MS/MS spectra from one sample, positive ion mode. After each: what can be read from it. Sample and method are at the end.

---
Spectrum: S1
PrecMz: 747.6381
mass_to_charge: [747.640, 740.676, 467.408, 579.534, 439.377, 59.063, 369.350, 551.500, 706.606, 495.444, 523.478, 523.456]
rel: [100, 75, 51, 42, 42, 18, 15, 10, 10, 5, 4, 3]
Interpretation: Best ion formula, uncertain: C49H83N2O3+. This ion alone may not settle the call. tR 9.9 min.

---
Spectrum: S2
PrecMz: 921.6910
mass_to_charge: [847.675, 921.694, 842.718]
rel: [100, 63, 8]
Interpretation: The ion is C59H94NaO6+. This ion alone may not settle the call. tR 9.8 min.

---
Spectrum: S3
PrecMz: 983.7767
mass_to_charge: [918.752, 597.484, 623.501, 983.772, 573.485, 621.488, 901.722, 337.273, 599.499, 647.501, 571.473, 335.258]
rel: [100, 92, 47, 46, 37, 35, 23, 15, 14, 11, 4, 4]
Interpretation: Tentatively the lipid PS O-50:4 (C56H104NO9P, [M+NH4]+). tR 9.9 min.
Assigned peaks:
- m/z 335.258 C21H35O3+
- m/z 337.273 C21H37O3+
- m/z 571.473 C37H63O4+
- m/z 599.499 C34H67N2O6+
- m/z 918.752 C52H105NO9P+ (loss of C4H3N)
- m/z 983.772 C56H108N2O9P+ (precursor)

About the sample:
Organism or sample type: Mus musculus
Study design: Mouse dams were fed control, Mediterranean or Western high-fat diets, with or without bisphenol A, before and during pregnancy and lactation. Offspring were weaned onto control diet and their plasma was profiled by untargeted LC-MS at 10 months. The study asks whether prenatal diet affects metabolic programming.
Run details: time: 10 months; treatment: maternal Western diet plus BPA; material: plasma
Study: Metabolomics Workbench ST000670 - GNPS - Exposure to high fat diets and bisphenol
